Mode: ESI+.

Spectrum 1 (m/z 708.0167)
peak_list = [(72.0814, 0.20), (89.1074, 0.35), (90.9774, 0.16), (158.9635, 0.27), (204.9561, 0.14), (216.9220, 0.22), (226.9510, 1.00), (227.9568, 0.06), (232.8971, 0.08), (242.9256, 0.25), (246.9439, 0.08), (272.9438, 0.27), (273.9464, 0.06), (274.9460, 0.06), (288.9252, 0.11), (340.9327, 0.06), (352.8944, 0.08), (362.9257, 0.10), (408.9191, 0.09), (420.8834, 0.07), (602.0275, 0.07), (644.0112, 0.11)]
Fragments with one fitting formula: 89.1074 C4H13N2+, 72.0814 C4H10N+. tR 13 s.

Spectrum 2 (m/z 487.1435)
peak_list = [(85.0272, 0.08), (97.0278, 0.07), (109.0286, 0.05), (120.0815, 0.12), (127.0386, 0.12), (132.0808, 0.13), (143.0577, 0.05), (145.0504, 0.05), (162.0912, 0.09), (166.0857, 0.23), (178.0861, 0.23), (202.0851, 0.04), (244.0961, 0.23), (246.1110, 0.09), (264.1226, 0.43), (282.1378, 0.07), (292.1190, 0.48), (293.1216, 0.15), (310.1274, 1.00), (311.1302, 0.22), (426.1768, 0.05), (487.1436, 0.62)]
Fragments with one fitting formula: 132.0808 C9H10N+, 120.0815 C8H10N+. tR 47 s.

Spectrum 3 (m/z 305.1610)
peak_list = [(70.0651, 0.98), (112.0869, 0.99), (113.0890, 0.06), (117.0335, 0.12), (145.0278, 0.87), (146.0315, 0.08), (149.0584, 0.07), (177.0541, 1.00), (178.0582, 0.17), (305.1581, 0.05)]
Likely formula C15H20N4O3 ([M+H]+, ion C15H21N4O3+). tR 226 s.
Structure candidates for C15H20N4O3 [M+H]+, most likely first: 17% COc1cc(C=CC(=O)NC2CCCN2C(=N)N)ccc1O (in silico); 6% COc1ccc(C=CC(=O)NC2CCCN2C(=N)N)cc1O; 77% other
Peak formulas, by exact mass: m/z 70.0651 C4H8N+; m/z 112.0869 C5H10N3+; m/z 117.0335 C8H5O+; m/z 145.0278 C9H5O2+; m/z 177.0541 C10H9O3+; m/z 305.1581 precursor

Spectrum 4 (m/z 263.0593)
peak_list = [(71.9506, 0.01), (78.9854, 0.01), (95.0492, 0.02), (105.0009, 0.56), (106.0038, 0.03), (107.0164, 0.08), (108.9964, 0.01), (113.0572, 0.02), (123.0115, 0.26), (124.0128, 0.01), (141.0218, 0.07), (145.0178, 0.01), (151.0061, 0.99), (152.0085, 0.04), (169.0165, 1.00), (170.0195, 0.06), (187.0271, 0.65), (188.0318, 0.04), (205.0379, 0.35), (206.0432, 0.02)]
Reads as calcium adduct ion (CaC12H15O4+). tR 235 s.

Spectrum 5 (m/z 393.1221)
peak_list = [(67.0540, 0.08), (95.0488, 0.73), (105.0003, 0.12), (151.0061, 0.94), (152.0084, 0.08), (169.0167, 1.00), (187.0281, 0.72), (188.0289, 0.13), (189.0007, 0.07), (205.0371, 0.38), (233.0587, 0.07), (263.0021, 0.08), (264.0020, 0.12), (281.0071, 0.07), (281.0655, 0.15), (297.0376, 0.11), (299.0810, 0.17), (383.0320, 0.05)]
Tentative formulas, best first: C17H21N4O5S+ 0.61. The first would be C17H20N4O5S as [M+H]+. If C17H21N4O5S+: assigned ions: 299.0810 C11H15N4O4S+, 281.0655 C14H9N4O3+, 151.0061 C4H7O4S+, 105.0003 C3H5O2S+, 95.0488 C6H7O+, 67.0540 C5H7+. tR 236 s.

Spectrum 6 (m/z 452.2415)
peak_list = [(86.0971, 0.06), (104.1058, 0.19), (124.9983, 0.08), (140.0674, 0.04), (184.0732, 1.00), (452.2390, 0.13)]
A weak lead: LPC 12:2;O, C20H38NO8P, [M+H]+. tR 276 s.
Peak formulas, by exact mass: m/z 86.0971 C5H12N+; m/z 184.0732 C5H15NO4P+; m/z 452.2390 precursor

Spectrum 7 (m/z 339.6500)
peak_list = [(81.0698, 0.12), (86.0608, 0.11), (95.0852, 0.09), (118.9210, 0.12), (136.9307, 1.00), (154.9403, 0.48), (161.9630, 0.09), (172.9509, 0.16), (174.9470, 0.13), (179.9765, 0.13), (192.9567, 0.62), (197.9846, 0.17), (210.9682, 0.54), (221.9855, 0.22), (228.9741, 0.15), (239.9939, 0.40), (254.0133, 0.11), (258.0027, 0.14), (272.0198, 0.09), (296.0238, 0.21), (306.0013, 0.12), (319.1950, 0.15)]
Fragments with one fitting formula: 95.0852 C7H11+, 86.0608 C4H8NO+, 81.0698 C6H9+. tR 402 s.

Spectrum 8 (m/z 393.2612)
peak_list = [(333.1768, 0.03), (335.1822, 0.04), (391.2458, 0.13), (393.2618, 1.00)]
Ion formula probably C21H38NaO5+. tR 409 s.

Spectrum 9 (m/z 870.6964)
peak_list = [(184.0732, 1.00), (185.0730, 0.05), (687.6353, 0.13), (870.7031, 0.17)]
Likely the lipid PC 42:2 (C50H96NO8P, [M+H]+). tR 560 s.
Peak formulas, by exact mass: m/z 184.0732 C5H15NO4P+; m/z 870.7031 precursor

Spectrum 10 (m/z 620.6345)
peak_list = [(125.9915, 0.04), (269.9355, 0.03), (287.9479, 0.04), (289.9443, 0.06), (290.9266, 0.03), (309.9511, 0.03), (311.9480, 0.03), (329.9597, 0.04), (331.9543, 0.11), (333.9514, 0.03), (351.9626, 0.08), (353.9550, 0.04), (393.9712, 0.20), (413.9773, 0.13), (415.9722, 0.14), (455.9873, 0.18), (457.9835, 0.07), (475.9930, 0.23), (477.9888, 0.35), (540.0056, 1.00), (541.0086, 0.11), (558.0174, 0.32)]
Reads as inorganic or metal-containing ion. tR 628 s.

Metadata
Source given for the study: food metagenome
MS platform: maXis
Study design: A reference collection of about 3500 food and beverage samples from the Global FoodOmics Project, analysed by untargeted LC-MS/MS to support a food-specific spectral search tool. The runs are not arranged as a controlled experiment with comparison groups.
Material: food and beverage
Extract: ethanol
Method: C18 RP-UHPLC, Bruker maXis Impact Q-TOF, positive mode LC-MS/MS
Project: Global Foodomics dataset 3500
Tags: food
Accession: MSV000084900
